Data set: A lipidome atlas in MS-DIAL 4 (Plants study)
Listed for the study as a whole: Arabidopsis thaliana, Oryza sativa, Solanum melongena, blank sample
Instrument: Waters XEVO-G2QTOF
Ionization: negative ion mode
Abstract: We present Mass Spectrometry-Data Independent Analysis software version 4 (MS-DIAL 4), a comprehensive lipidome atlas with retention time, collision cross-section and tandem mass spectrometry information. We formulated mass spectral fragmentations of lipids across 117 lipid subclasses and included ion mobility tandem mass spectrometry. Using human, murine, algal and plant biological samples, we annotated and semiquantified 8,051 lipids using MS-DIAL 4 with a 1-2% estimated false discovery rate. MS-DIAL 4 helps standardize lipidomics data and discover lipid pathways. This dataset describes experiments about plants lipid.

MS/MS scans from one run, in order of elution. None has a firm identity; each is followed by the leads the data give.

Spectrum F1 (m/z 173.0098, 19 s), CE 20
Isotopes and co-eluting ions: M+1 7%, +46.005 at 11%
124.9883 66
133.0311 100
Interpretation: Best ion formula, uncertain: C6H5O6-. Some main peaks are unassigned, so the spectrum may be mixed.

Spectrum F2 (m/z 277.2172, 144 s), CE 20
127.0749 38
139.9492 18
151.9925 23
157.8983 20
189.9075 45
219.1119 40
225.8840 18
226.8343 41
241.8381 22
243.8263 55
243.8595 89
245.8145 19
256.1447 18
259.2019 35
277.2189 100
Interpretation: Best ion formula, uncertain: C18H29O2-. Some main peaks are unassigned, so the spectrum may be mixed.

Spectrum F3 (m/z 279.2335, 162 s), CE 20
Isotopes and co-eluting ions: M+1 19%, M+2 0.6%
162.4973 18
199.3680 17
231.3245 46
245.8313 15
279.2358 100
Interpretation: Best ion formula, uncertain: C18H31O2-. A better scan would help confirm this.

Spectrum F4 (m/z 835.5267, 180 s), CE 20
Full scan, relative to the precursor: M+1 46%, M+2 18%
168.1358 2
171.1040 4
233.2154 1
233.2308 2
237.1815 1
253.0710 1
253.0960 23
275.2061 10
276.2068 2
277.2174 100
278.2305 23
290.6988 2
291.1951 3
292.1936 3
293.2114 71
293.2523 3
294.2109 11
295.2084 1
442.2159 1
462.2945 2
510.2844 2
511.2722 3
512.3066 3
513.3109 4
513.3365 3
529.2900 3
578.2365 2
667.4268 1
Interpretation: Best ion formula, uncertain: C46H75O13-. A better scan would help confirm this.
Assigned peaks: 171.1040 = C9H15O3-; 277.2174 = C18H29O2-; 293.2114 = C18H29O3-

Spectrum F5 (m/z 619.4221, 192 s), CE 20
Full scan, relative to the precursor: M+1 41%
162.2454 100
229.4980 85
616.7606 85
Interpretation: Best ion formula, uncertain: C36H59O8-. A better scan would help confirm this. Some main peaks are unassigned, so the spectrum may be mixed.

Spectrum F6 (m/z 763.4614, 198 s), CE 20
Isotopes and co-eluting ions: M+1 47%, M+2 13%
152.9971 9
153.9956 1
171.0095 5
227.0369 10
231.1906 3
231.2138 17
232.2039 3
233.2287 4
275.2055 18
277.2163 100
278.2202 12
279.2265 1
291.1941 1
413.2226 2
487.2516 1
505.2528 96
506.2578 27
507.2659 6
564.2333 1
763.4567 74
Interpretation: Best ion formula, uncertain: C42H68O10P-.
Assigned peaks: 152.9971 = C3H6O5P-; 227.0369 = C13H7O4-; 231.2138 = C17H27-; 277.2163 = C18H29O2-; 505.2528 = C24H42O9P-; 763.4567 = C42H68O10P- (precursor)

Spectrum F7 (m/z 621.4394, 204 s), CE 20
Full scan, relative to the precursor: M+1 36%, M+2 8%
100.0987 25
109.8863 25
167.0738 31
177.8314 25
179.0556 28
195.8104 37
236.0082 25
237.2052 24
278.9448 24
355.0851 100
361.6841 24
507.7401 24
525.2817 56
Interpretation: Composition C36H61O8-; not identified further. A better scan would help confirm this. Some main peaks are unassigned, so the spectrum may be mixed.

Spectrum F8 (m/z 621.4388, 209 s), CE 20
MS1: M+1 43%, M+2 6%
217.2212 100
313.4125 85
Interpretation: Best ion formula, uncertain: C36H61O8-. A better scan would help confirm this. Some main peaks are unassigned, so the spectrum may be mixed.

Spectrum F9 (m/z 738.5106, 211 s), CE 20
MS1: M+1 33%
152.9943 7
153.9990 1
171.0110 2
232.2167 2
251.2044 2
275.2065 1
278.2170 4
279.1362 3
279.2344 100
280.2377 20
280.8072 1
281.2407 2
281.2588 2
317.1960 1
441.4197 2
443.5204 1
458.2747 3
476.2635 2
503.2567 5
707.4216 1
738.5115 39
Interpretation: C41H73NO8P-; most likely C41H74NO8P as [M-H]-. No structure assigned. Class: Glycerophospholipids.
Assigned peaks: 152.9943 = C3H6O5P-; 279.2344 = C18H31O2-; 738.5115 = C41H73NO8P- (precursor)

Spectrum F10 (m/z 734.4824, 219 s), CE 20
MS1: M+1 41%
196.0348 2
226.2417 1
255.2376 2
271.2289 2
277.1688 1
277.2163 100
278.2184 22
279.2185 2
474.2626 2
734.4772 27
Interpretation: Probably PE 36:6, C41H70NO8P, as [M-H]-.
Assigned peaks: 277.2163 = C18H29O2-; 734.4772 = C41H69NO8P- (precursor)

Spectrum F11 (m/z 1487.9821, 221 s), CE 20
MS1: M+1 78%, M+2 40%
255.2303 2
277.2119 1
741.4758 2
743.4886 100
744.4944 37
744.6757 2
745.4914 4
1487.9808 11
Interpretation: Composition C80H145O20P2-; not identified further. Another ion of the same compound would help confirm this. Some main peaks are unassigned, so the spectrum may be mixed.

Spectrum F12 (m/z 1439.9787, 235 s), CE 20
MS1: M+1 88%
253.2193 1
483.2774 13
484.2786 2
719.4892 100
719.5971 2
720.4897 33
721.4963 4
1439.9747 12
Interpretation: Composition C76H145O20P2-; not identified further. Another ion of the same compound would help confirm this. Some main peaks are unassigned, so the spectrum may be mixed.

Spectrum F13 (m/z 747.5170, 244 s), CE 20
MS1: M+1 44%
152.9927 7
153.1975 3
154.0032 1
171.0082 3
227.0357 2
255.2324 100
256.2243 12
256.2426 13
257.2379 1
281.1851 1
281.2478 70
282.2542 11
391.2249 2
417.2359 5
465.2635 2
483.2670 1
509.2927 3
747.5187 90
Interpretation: Best ion formula, uncertain: C40H76O10P-.
Assigned peaks: 255.2324 = C16H31O2-; 281.2478 = C18H33O2-; 747.5187 = C40H76O10P- (precursor)

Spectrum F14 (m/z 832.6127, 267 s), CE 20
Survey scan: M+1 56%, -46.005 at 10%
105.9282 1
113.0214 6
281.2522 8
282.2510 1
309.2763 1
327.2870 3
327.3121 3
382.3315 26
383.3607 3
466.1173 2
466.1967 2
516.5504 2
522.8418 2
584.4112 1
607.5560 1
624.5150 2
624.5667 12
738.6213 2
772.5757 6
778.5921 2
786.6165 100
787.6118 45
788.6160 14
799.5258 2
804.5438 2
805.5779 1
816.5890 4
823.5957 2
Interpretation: Best ion formula, uncertain: C45H86NO12-.
Assigned peaks: 382.3315 = C23H44NO3-; 624.5667 = C42H74NO2-; 786.6165 = C44H84NO10- (loss of CH2O2)

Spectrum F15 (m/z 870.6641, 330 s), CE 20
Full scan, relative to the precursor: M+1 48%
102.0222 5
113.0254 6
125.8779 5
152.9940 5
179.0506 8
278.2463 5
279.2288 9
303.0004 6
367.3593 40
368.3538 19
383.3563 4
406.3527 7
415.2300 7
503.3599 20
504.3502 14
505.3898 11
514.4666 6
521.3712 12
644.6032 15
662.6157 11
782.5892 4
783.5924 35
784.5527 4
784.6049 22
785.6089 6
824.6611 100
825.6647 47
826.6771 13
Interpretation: Best ion formula, uncertain: C49H93NO9P-.
Assigned peaks: 113.0254 = C5H5O3-; 179.0506 = C13H7O-; 278.2463 = C18H32NO-; 367.3593 = C24H47O2-; 368.3538 = C23H46NO2-; 406.3527 = C22H48NO5-; 505.3898 = C31H53O5-; 782.5892 = C48H81NO5P- (loss of CH12O4); 783.5924 = C45H84O8P- (loss of C4H9NO); 784.5527 = C43H79NO9P- (loss of C6H14)
